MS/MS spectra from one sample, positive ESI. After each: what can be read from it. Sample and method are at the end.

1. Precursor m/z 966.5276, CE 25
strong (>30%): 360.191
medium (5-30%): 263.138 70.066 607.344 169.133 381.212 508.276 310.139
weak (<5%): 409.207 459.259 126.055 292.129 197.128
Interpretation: Likely formula C48H71N9O12 ([M+H]+, ion C48H72N9O12+).
Peak assignments: 70.066 C4H8N+; 169.133 C9H17N2O+; 263.138 C14H19N2O3+; 310.139 C14H20N3O5+; 360.191 C19H26N3O4+

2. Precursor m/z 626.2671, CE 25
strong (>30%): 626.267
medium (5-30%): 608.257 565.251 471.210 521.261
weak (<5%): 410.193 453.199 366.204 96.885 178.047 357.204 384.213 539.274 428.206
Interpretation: Precursor loses H2O to 608.257.

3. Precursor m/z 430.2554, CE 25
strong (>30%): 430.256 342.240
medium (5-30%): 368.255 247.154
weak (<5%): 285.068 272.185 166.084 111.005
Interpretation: Tentative composition C23H37NNaO5+. This ion alone may not settle the call.
Peak assignments: 247.154 C12H23O5+ (loss of C11H14NNa); 342.240 C20H33NNaO2+ (loss of C3H4O3); 368.255 C22H35NNaO2+ (loss of CH2O3); 430.256 precursor

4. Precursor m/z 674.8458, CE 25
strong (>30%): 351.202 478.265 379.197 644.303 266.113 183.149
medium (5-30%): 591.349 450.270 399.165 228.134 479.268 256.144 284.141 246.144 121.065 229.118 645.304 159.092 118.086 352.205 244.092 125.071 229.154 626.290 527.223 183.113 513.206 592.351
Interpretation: By mass alone: 159.092 C10H11N2+, 125.071 C6H9N2O+, 121.065 C8H9O+, 118.086 C5H12NO2+.

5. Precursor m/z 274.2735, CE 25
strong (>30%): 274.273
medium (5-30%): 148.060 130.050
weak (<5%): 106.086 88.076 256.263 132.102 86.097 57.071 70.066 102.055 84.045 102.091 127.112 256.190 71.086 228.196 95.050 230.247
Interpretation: Ion formula C16H36NO2+; adduct and structure open. Class: Fatty Acyls.
Peak assignments: 57.071 C4H9+; 71.086 C5H11+; 127.112 C8H15O+ (loss of C8H21NO); 230.247 C14H32NO+ (loss of C2H4O); 256.263 C16H34NO+ (loss of H2O); 274.273 precursor

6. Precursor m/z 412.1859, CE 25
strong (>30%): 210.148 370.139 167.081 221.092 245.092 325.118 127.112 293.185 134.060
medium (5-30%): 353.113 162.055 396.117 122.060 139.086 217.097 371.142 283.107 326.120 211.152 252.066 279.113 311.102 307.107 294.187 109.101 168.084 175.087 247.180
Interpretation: Tentative composition C22H26N3O5+.
Peak assignments: 109.101 C8H13+; 122.060 C7H8NO+; 127.112 C8H15O+; 134.060 C8H8NO+; 139.086 C7H11N2O+; 162.055 C9H8NO2+; 167.081 C8H11N2O2+; 175.087 C10H11N2O+; 210.148 C12H20NO2+; 217.097 C12H13N2O2+ (loss of C10H13NO3); 221.092 C11H13N2O3+ (loss of C11H13NO2); 245.092 C13H13N2O3+ (loss of C9H13NO2); 252.066 C15H10NO3+ (loss of C7H16N2O2); 279.113 C17H15N2O2+ (loss of C5H11NO3); 283.107 C16H15N2O3+ (loss of C6H11NO2); 307.107 C18H15N2O3+ (loss of C4H11NO2); 311.102 C17H15N2O4+ (loss of C5H11NO); 325.118 C18H17N2O4+ (loss of C4H9NO); 353.113 C19H17N2O5+ (loss of C3H9N); 370.139 C19H20N3O5+ (loss of C3H6)

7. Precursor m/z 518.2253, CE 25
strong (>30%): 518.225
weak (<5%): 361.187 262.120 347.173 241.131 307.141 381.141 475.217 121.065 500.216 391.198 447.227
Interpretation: Tentative composition C27H33N3NaO6+.
Peak assignments: 121.065 C8H9O+; 241.131 C13H18N2NaO+; 262.120 C16H17NNaO+; 307.141 C17H20N2NaO2+; 347.173 C20H24N2NaO2+ (loss of C7H9NO4); 361.187 C20H27NO5+•; 381.141 C19H22N2NaO5+ (loss of C8H11NO); 391.198 C21H29NO6+•; 447.227 C27H31N2O4+ (loss of H2NNaO2); 500.216 C27H31N3NaO5+ (loss of H2O); 518.225 precursor

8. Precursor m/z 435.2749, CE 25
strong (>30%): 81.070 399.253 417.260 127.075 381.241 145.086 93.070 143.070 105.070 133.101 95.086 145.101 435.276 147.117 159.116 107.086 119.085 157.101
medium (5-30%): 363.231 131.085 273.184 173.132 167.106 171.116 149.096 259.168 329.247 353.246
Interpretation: By mass alone: 173.132 C13H17+, 159.116 C12H15+, 157.101 C12H13+, 149.096 C10H13O+, 147.117 C11H15+, 145.101 C11H13+, 145.086 C7H13O3+, 143.070 C7H11O3+, 133.101 C10H13+, 131.085 C10H11+, 127.075 C7H11O2+, 119.085 C9H11+, 107.086 C8H11+, 105.070 C8H9+, 95.086 C7H11+, 93.070 C7H9+, 81.070 C6H9+.

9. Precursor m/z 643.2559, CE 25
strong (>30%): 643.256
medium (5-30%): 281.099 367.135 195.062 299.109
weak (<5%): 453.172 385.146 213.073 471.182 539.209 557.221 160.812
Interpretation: Likely CC(O)CC(=O)OC(C)CC(=O)OC(C)CC(=O)OC(C)CC(=O)OC(C)CC(=O)OC(C)CC(=O)OC(C)CC(=O)O (C28H44O15, [M+Na]+). Class: Carboxylic acids and derivatives.
Possible structures for C28H44O15 [M+Na]+ (probability): CC(O)CC(=O)OC(C)CC(=O)OC(C)CC(=O)OC(C)CC(=O)OC(C)CC(=O)OC(C)CC(=O)OC(C)CC(=O)O, p=0.80; not listed, p=0.20
Peak assignments: 195.062 C8H12NaO4+; 213.073 C8H14NaO5+; 281.099 C12H18NaO6+; 299.109 C12H20NaO7+; 367.135 C16H24NaO8+; 385.146 C16H26NaO9+; 453.172 C20H30NaO10+ (loss of C8H14O5); 471.182 C20H32NaO11+ (loss of C8H12O4); 539.209 C24H36NaO12+ (loss of C4H8O3); 643.256 precursor

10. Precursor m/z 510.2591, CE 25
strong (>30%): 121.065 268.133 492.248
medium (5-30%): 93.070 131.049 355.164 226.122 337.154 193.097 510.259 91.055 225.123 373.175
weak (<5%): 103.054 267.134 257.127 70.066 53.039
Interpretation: Likely formula C28H35N3O6 ([M+H]+, ion C28H36N3O6+).
Peak assignments: 91.055 C7H7+; 93.070 C7H9+; 121.065 C8H9O+; 131.049 C9H7O+; 193.097 C10H13N2O2+; 225.123 C11H17N2O3+; 226.122 C15H16NO+; 268.133 C17H18NO2+; 337.154 C20H21N2O3+ (loss of C8H15NO3); 355.164 C20H23N2O4+ (loss of C8H13NO2); 373.175 C20H25N2O5+ (loss of C8H11NO); 492.248 C28H34N3O5+ (loss of H2O); 510.259 precursor

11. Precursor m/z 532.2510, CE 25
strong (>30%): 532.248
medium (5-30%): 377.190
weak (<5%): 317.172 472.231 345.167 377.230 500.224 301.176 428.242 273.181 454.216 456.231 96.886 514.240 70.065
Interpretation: Precursor loses CH4O to 500.224, C2H4O2 to 472.231. By mass alone: 70.065 C4H8N+.

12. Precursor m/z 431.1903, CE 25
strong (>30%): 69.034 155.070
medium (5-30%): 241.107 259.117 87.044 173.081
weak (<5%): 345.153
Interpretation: [M+H]+ of C20H30O10; best candidate, uncertain: CC1CC(=O)OC(C)CC(=O)OC(C)CC(=O)OC(C)CC(=O)OC(C)CC(=O)O1. Class: Carboxylic acids and derivatives.
Possible structures for C20H30O10 [M+H]+ (probability): CC1CC(=O)OC(C)CC(=O)OC(C)CC(=O)OC(C)CC(=O)OC(C)CC(=O)O1, p=0.56; not listed, p=0.44
Peak assignments: 69.034 C4H5O+; 87.044 C4H7O2+; 155.070 C8H11O3+; 173.081 C8H13O4+; 241.107 C12H17O5+ (loss of C8H14O5); 259.117 C12H19O6+ (loss of C8H12O4)

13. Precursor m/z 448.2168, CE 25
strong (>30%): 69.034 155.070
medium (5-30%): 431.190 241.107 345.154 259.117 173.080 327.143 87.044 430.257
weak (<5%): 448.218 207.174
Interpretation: [M+NH4]+ of C20H30O10; best candidate, uncertain: CC1CC(=O)OC(C)CC(=O)OC(C)CC(=O)OC(C)CC(=O)OC(C)CC(=O)O1.
Possible structures for C20H30O10 [M+NH4]+ (probability): CC1CC(=O)OC(C)CC(=O)OC(C)CC(=O)OC(C)CC(=O)OC(C)CC(=O)O1, p=0.52; not listed, p=0.48
Peak assignments: 69.034 C4H5O+; 87.044 C4H7O2+; 155.070 C8H11O3+; 173.080 C8H13O4+; 241.107 C12H17O5+; 259.117 C12H19O6+ (loss of C8H15NO4); 327.143 C16H23O7+ (loss of C4H11NO3); 345.154 C16H25O8+ (loss of C4H9NO2); 431.190 C20H31O10+ (loss of NH3); 448.218 precursor

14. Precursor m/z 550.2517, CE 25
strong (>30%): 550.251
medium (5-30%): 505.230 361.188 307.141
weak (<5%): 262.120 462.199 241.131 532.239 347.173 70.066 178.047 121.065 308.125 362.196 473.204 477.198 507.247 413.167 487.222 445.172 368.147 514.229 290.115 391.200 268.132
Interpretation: Precursor loses HNCO to 507.247, CH3NO to 505.230, C8H13NO5 to 347.173. By mass alone: 121.065 C8H9O+. Candidate ion formulas, none certain: C28H37N3NaO7+ 0.43.

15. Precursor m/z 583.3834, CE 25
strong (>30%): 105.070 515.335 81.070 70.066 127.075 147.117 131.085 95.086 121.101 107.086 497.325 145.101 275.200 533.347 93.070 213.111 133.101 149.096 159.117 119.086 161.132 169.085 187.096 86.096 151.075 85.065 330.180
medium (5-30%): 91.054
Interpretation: By mass alone: 159.117 C12H15+, 149.096 C10H13O+, 147.117 C11H15+, 145.101 C11H13+, 133.101 C10H13+, 131.085 C10H11+, 127.075 C7H11O2+, 121.101 C9H13+, 119.086 C9H11+, 107.086 C8H11+, 105.070 C8H9+, 95.086 C7H11+, 93.070 C7H9+, 91.054 C7H7+, 86.096 C5H12N+, 85.065 C5H9O+.

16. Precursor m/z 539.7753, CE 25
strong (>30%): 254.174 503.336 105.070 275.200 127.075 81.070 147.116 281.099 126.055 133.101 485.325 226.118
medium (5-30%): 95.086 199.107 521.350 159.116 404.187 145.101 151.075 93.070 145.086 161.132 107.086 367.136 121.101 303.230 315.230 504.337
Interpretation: By mass alone: 161.132 C12H17+, 147.116 C11H15+, 145.101 C11H13+, 145.086 C7H13O3+, 133.101 C10H13+, 127.075 C7H11O2+, 126.055 C6H8NO2+, 121.101 C9H13+, 107.086 C8H11+, 105.070 C8H9+, 95.086 C7H11+, 93.070 C7H9+, 81.070 C6H9+.

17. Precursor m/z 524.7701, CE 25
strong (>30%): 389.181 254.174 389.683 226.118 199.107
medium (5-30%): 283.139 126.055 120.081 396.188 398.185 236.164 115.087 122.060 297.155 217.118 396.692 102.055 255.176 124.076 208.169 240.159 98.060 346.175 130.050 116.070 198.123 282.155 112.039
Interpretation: By mass alone: 130.050 C5H8NO3+, 126.055 C6H8NO2+, 124.076 C7H10NO+, 122.060 C7H8NO+, 120.081 C8H10N+, 116.070 C5H10NO2+, 115.087 C5H11N2O+, 112.039 C5H6NO2+, 102.055 C4H8NO2+, 98.060 C5H8NO+.

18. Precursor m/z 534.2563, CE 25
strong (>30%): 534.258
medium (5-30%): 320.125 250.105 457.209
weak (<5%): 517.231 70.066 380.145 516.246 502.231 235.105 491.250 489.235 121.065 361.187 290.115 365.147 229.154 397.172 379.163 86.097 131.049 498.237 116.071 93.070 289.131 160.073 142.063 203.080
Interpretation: Precursor loses NH3 to 517.231, H2O to 516.246, CH4O to 502.231, HNCO to 491.250. By mass alone: 121.065 C8H9O+, 86.097 C5H12N+. Candidate ion formulas, none certain: C24H41ClN3O8+ 0.11.

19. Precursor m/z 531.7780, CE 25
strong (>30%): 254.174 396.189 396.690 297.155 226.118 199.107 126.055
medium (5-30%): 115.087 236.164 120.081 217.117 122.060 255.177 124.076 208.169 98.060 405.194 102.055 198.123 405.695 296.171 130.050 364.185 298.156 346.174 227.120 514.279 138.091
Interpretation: By mass alone: 138.091 C8H12NO+, 130.050 C5H8NO3+, 126.055 C6H8NO2+, 124.076 C7H10NO+, 122.060 C7H8NO+, 120.081 C8H10N+, 115.087 C5H11N2O+, 102.055 C4H8NO2+, 98.060 C5H8NO+.
